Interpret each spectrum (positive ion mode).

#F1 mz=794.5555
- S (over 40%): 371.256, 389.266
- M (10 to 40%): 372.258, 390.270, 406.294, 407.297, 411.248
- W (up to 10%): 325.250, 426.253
Ion formula probably C48H76NO8+. Another ion of the same compound would help confirm this. Confidence 0.72. Observed at 6.1 min.
Peaks: 325.250 C23H33O+ | 371.256 C24H35O3+ | 389.266 C24H37O4+ | 406.294 C24H40NO4+

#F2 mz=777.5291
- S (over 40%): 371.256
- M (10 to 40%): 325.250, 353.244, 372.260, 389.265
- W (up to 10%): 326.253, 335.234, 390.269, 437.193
Ion formula probably C48H73O8+. A better scan would help confirm this. Confidence 0.88. Observed at 6.1 min.
Peaks: 325.250 C23H33O+ | 371.256 C24H35O3+ | 389.265 C24H37O4+ | 437.193 C26H29O6+

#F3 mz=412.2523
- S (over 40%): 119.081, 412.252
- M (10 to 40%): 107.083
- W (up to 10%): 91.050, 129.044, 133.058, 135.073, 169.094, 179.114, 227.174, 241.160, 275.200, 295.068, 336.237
By mass alone: 129.044 C8H5N2+, 119.081 C4H11N2O2+. No confident formula. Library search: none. Observed at 6.1 min.

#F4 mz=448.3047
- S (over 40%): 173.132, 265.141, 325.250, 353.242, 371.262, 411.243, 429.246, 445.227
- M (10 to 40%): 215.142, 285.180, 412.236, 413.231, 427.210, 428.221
Composition C26H42NO5+; not identified further. Observed at 6.1 min.

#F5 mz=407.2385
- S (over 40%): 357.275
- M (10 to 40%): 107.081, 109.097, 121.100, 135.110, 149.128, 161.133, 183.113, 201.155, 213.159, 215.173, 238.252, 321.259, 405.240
By mass alone: 149.128 C6H17N2O2+, 107.081 C3H11N2O2+. No confident formula. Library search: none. Observed at 6.2 min.

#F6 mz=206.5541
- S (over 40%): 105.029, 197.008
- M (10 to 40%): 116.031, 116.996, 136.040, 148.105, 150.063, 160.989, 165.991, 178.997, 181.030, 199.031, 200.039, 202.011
No confident formula. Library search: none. Observed at 6.4 min.

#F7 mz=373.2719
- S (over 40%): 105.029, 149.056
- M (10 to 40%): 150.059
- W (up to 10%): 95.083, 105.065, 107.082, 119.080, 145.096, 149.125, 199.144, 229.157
Ion formula probably C24H37O3+. Much of the strong signal is not assigned to this ion. Observed at 6.5 min.

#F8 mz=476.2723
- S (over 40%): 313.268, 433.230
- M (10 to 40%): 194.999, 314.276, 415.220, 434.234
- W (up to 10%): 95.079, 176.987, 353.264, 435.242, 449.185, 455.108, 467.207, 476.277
A weak lead: LPE 16:0, C21H44NO7P, [M+Na]+. Confidence 0.64. Observed at 6.6 min.
Peaks: 353.264 C19H38NaO4+ (C2H6NO3P lost) | 415.220 C19H37NaO6P+ (C2H7NO lost) | 433.230 C19H39NaO7P+ (C2H5N lost) | 476.277 C21H44NNaO7P+ (precursor)

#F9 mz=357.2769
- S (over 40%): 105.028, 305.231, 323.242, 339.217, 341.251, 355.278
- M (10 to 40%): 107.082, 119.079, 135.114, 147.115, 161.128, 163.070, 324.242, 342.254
No confident formula. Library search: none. Observed at 7.5 min.

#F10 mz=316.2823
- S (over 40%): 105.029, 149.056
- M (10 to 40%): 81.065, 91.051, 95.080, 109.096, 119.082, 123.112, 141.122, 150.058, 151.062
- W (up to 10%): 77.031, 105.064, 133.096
Ion formula probably C18H38NO3+. A better scan would help confirm this. Much of the strong signal is not assigned to this ion. Observed at 7.7 min.

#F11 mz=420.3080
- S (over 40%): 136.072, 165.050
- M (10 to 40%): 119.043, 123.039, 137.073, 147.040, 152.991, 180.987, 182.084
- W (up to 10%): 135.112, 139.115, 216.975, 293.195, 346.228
Ion formula probably C25H42NO4+. Much of the strong signal is not assigned to this ion. Observed at 7.9 min.

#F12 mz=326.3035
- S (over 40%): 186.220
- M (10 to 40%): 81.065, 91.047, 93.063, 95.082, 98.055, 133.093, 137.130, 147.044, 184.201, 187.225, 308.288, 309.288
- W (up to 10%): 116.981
Ion formula probably C20H40NO2+. Much of the strong signal is not assigned to this ion. Observed at 8.0 min.

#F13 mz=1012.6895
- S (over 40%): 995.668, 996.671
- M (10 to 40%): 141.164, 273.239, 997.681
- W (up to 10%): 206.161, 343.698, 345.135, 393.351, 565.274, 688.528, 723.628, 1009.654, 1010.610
By mass alone: 141.164 C10H21+. No confident formula. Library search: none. Observed at 8.2 min.

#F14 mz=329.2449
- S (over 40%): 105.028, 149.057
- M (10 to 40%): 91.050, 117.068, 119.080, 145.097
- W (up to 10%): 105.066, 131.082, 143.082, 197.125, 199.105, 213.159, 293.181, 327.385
By mass alone: 105.066 C3H9N2O2+. No confident formula. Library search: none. Observed at 8.3 min.

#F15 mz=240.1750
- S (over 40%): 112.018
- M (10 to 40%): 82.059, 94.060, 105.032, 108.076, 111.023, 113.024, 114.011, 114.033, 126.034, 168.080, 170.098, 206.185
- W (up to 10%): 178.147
Candidate ion formulas, none certain: C17H22N+ (score 0.31, explains 36%). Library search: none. Observed at 8.7 min.

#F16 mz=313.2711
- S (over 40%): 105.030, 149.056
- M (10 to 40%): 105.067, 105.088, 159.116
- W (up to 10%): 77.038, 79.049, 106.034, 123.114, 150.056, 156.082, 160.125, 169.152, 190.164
By mass alone: 77.038 C6H5+. No confident formula. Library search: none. Observed at 8.7 min.

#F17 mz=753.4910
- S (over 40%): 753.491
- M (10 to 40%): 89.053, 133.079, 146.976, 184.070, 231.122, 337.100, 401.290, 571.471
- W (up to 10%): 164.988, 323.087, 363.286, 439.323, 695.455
No confident formula. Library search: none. Observed at 8.8 min.

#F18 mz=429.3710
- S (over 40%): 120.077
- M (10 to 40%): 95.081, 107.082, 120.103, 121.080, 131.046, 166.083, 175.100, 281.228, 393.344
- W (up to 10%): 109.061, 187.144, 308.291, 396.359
Ion formula probably C29H49O2+. Much of the strong signal is not assigned to this ion. Observed at 8.8 min.

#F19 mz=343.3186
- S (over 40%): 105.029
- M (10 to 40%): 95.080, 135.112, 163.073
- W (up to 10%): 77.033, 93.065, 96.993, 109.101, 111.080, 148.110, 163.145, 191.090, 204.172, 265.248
By mass alone: 135.112 C5H15N2O2+, 109.101 C8H13+. No confident formula. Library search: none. Observed at 8.9 min.

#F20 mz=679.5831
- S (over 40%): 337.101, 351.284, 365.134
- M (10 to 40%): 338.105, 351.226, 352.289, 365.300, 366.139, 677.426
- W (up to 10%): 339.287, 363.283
Composition C40H80NaO6+; not identified further. Observed at 8.9 min.

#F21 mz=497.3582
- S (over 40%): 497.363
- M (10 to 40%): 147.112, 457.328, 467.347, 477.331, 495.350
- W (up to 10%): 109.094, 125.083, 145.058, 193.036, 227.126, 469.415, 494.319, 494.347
Mass differences fit CH2O to 467.347. By mass alone: 147.112 C6H15N2O2+. No confident formula. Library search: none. Observed at 9.0 min.

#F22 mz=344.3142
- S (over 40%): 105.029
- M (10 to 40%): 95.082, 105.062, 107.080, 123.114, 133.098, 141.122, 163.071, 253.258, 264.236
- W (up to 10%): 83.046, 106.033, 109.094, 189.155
Ion formula probably C20H42NO3+. Much of the strong signal is not assigned to this ion. Observed at 9.0 min.

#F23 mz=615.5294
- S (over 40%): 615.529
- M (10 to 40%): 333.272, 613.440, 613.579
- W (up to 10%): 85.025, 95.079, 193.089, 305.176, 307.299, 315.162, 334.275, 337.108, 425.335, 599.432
Ion formula probably C38H72NaO4+. Another ion of the same compound would help confirm this. Observed at 9.0 min.

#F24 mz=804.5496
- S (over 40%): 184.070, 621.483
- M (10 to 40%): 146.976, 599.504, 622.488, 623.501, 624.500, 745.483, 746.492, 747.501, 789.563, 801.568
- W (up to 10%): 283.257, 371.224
Ion formula probably C46H79NO8P+. Observed at 9.0 min.

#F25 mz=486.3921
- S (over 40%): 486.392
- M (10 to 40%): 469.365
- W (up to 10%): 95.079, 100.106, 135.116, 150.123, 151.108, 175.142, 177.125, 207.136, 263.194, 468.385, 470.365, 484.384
Ion formula probably C31H52NO3+. Observed at 9.2 min.

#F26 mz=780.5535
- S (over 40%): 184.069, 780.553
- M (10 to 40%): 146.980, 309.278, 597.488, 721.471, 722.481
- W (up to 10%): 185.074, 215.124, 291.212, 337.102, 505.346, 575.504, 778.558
Ion formula probably C42H80NNaO8P+. Observed at 9.4 min.

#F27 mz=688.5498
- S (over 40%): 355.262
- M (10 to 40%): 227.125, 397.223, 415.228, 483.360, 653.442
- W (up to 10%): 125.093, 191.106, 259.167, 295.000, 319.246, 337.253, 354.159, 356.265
Ion formula probably C42H74NO6+. The call may need more than this one scan. Confidence 0.57. Observed at 9.5 min.
Peaks: 191.106 C12H15O2+ | 319.246 C17H35O5+ | 337.253 C24H33O+ | 355.262 C24H35O2+

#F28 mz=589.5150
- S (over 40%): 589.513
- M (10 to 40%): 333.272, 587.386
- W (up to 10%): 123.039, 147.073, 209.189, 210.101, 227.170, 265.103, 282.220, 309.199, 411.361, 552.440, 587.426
Composition C36H70NaO4+; not identified further. Another ion of the same compound would help confirm this. Observed at 9.6 min.

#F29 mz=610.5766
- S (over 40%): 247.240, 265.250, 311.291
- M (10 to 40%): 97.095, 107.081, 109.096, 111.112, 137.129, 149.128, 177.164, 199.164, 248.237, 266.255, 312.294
Composition C38H76NO4+; not identified further. Much of the strong signal is not assigned to this ion. Observed at 9.7 min.

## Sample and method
Organism: Homo sapiens
Acquired on: maXis
Study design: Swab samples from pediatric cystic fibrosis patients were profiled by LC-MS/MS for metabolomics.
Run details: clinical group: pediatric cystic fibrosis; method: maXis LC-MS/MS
Dataset: Pediatric CF samples
